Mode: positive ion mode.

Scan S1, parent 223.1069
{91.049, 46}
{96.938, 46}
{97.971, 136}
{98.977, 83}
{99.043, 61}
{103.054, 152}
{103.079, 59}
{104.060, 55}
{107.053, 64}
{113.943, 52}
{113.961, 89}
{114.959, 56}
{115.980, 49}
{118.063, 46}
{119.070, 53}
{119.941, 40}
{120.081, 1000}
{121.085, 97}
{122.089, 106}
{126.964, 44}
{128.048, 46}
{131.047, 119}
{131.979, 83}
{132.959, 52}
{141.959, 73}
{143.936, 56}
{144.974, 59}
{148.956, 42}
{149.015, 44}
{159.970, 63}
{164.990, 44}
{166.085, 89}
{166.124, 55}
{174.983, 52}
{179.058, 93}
Likely formula C11H14N2O3 ([M+H]+, ion C11H15N2O3+). Likely class: Carboxylic acids and derivatives. Estimated probability 0.84. Elutes at 190 s.
Fragment ions: 99.043 C5H7O2+ (C6H8N2O lost) | 103.054 C8H7+ (C3H8N2O3 lost) | 119.070 C5H11O3+ (C6H4N2 lost) | 120.081 C8H10N+ (C3H5NO3 lost) | 128.048 C9H6N+ (C2H9NO3 lost)
Structure candidates for C11H14N2O3 [M+H]+, most likely first: Glycyl-phenylalanine, NCC(=O)NC(Cc1ccccc1)C(=O)O 28% | none of these 72%

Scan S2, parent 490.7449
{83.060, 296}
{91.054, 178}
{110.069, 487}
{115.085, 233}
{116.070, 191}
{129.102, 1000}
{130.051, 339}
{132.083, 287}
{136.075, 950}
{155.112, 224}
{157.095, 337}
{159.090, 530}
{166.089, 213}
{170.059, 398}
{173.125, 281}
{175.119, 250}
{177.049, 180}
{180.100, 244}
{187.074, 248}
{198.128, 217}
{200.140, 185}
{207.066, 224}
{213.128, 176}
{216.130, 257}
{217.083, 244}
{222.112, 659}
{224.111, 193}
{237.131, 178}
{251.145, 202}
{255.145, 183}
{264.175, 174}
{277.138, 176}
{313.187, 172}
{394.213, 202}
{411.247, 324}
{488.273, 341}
Small ions: 116.070 C5H10NO2+, 91.054 C7H7+, 83.060 C4H7N2+. Elutes at 283 s.

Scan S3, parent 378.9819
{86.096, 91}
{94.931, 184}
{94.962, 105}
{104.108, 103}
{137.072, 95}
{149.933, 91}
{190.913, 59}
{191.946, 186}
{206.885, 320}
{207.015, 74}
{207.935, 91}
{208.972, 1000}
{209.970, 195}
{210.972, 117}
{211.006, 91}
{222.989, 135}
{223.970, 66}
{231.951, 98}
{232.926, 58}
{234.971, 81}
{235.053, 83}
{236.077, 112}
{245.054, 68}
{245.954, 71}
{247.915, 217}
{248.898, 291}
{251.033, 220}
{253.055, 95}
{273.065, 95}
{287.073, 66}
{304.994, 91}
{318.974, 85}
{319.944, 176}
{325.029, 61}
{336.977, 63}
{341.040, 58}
Small ions: 104.108 C5H14NO+, 86.096 C5H12N+. Elutes at 16 s.

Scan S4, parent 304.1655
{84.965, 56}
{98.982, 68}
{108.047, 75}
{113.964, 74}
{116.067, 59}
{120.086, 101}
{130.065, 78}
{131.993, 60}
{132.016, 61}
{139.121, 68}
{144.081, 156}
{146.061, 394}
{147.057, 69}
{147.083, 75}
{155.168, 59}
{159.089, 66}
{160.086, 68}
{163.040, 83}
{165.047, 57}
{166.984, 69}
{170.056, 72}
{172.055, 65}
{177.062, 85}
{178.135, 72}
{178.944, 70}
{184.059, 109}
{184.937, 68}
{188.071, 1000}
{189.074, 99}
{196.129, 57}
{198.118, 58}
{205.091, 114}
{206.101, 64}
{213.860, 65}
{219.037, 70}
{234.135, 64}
Tentatively Val-trp, CC(C)C(N)C(=O)NC(Cc1c[nH]c2ccccc12)C(=O)O or a related isomer (C16H21N3O3, [M+H]+). Estimated probability 0.56. Elutes at 273 s.
Fragment ions: 130.065 C9H8N+ (C7H14N2O3 lost) | 144.081 C10H10N+ (C6H12N2O3 lost) | 146.061 C9H8NO+ (C7H14N2O2 lost) | 160.086 C9H10N3+ (C7H12O3 lost) | 170.056 C6H8N3O3+ (C10H14 lost) | 188.071 C11H10NO2+ (C5H12N2O lost)
Structure candidates for C16H21N3O3 [M+H]+, most likely first: Val-trp, CC(C)C(N)C(=O)NC(Cc1c[nH]c2ccccc12)C(=O)O 45% | 2-(2-aminopentanoylamino)-3-(1H-indol-3-yl)propanoic acid, CCCC(N)C(=O)NC(Cc1c[nH]c2ccccc12)C(=O)O 4% | none of these 51%

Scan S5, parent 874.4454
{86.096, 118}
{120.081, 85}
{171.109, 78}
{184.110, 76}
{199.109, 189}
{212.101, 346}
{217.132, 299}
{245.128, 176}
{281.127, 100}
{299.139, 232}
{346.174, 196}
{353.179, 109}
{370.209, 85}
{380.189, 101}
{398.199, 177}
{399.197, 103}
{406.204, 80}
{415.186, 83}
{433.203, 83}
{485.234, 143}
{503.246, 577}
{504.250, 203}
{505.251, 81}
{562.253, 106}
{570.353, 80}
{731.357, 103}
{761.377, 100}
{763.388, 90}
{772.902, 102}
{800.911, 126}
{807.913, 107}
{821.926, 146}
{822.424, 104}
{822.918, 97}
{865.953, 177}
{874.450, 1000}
Small ions: 120.081 C8H10N+, 86.096 C5H12N+. Elutes at 296 s.

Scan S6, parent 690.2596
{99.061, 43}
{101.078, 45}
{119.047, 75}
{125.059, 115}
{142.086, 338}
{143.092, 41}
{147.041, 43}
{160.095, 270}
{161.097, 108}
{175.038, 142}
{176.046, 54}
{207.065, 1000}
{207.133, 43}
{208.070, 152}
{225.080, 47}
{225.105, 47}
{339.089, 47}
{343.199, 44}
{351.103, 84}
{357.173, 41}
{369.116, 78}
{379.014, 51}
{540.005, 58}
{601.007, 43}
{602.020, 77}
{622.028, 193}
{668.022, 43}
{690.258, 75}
Best ion formula, uncertain: C30H44NO17+. Estimated probability 0.77. Elutes at 264 s.
Fragment ions: 125.059 C7H9O2+ | 175.038 C10H7O3+ | 207.065 C11H11O4+ | 351.103 C24H15O3+ | 357.173 C14H29O10+ | 369.116 C17H21O9+ | 379.014 C12H11O14+ | 690.258 C30H44NO17+ (precursor)

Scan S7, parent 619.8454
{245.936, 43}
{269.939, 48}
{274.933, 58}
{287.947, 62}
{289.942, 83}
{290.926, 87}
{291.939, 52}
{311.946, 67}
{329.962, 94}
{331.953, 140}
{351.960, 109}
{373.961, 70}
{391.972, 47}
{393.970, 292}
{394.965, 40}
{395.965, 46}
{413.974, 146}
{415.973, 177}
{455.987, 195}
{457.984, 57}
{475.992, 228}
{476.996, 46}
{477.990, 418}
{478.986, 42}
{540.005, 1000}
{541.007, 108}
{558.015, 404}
Reads as inorganic or metal-containing ion. Estimated probability 0.80. Elutes at 274 s.

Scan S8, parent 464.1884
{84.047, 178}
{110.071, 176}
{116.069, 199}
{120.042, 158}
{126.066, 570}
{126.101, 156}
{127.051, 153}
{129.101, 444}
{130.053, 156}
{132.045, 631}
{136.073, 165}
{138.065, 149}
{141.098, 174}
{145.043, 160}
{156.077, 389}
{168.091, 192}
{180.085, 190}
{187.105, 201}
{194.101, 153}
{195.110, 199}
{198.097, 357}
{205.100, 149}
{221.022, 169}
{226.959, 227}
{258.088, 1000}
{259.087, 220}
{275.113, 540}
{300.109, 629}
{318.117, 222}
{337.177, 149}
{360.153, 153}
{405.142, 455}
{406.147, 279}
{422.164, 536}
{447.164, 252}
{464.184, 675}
Precursor loses NH3 to 447.164. Elutes at 235 s.

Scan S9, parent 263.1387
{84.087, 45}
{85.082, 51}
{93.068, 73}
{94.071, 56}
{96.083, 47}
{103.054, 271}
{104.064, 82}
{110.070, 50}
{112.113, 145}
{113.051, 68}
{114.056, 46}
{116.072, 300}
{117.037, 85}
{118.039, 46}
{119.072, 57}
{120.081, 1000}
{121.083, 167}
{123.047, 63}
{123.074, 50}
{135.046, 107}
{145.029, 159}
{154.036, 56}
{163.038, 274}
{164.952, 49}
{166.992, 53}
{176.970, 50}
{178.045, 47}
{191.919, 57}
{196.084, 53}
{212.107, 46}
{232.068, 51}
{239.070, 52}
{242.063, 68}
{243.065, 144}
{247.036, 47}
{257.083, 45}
Likely formula C14H18N2O3 ([M+H]+, ion C14H19N2O3+). Likely class: Carboxylic acids and derivatives. Estimated probability 0.86. Elutes at 272 s.
Fragment ions: 103.054 C8H7+ (C6H12N2O3 lost) | 112.113 C7H14N+ (C7H5NO3 lost) | 114.056 C5H8NO2+ (C9H11NO lost) | 116.072 C5H10NO2+ (C9H9NO lost) | 120.081 C8H10N+ (C6H9NO3 lost) | 145.029 C9H5O2+ (C5H14N2O lost) | 163.038 C9H7O3+ (C5H12N2 lost)

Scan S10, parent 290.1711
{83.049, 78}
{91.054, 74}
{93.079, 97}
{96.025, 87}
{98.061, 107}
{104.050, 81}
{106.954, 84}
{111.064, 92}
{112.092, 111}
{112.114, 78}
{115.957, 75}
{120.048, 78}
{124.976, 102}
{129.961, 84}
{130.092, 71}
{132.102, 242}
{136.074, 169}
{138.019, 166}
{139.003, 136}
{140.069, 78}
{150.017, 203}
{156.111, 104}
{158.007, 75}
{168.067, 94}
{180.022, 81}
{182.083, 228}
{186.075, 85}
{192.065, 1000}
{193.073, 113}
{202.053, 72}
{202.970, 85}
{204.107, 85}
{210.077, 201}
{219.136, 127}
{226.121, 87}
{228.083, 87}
Small ions: 104.050 C7H6N+, 91.054 C7H7+. Elutes at 223 s.

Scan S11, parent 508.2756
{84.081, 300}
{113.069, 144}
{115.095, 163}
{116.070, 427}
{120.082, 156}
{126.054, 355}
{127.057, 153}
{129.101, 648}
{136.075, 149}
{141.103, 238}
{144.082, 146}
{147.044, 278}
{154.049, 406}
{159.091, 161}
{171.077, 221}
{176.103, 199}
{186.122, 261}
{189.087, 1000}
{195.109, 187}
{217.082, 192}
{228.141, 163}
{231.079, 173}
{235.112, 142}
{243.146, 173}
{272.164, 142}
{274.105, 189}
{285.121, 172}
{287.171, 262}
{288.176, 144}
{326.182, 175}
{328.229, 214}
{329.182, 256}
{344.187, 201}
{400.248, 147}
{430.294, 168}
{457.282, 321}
Small ions: 159.091 C10H11N2+, 144.082 C10H10N+, 141.103 C7H13N2O+, 120.082 C8H10N+, 116.070 C5H10NO2+, 84.081 C5H10N+. Elutes at 280 s.

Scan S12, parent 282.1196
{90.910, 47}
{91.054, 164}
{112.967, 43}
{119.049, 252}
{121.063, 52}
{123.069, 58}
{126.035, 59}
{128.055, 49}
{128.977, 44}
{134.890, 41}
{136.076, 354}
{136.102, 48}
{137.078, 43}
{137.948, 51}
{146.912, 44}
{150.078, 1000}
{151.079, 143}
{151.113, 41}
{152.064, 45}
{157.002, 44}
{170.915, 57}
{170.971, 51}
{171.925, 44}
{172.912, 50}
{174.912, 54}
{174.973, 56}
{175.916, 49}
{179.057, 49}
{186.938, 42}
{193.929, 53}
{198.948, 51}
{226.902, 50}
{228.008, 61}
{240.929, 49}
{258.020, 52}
Best ion formula, uncertain: C11H16N5O4+. Likely class: Purine nucleosides. Estimated probability 0.84. Elutes at 187 s.
Fragment ions: 91.054 C7H7+ (C4H9N5O4 lost) | 119.049 C8H7O+ (C3H9N5O3 lost) | 136.076 C8H10NO+ (C3H6N4O3 lost) | 150.078 C6H8N5+ (C5H8O4 lost) | 179.057 C7H7N4O2+ (C4H9NO2 lost)

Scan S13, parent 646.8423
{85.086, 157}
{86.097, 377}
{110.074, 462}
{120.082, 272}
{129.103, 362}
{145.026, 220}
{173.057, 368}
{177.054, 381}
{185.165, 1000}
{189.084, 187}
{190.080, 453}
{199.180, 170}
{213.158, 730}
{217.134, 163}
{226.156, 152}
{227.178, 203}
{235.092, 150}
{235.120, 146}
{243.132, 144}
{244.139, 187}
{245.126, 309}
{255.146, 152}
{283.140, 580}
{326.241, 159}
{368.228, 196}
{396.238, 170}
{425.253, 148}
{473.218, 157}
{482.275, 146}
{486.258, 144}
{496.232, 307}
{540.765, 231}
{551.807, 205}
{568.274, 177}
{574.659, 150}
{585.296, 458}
Small ions: 120.082 C8H10N+, 86.097 C5H12N+. Elutes at 288 s.

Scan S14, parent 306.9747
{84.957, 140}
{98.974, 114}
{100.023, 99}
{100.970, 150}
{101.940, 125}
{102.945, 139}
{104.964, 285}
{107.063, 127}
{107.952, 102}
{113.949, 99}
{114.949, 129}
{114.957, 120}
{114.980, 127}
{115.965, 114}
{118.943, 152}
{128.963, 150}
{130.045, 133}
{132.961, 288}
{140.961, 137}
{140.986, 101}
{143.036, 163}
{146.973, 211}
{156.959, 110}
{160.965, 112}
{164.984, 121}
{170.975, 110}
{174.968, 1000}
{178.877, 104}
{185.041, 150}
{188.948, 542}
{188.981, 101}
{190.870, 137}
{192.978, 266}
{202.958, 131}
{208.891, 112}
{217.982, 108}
Formula candidates: C7H10NaO8P2+ (67% of fragment height). Elutes at 96 s.

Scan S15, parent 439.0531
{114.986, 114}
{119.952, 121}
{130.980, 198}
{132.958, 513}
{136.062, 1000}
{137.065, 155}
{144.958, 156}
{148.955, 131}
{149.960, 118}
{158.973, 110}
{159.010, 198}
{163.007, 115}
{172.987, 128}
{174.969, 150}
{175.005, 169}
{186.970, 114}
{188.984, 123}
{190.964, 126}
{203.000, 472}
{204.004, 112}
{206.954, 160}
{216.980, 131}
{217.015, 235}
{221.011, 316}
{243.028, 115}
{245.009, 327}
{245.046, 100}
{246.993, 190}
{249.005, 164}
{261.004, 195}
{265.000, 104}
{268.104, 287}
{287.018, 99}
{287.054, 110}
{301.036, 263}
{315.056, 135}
No confident match or formula. Elutes at 64 s.

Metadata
Organism or sample type: Solanum tuberosum
MS platform: maXis Impact
This injection: treatment: raw (unprocessed); material: potato tuber; method: C18 reversed-phase, positive polarity, maXis Impact; flesh color: White; strain: Atlantic
Title: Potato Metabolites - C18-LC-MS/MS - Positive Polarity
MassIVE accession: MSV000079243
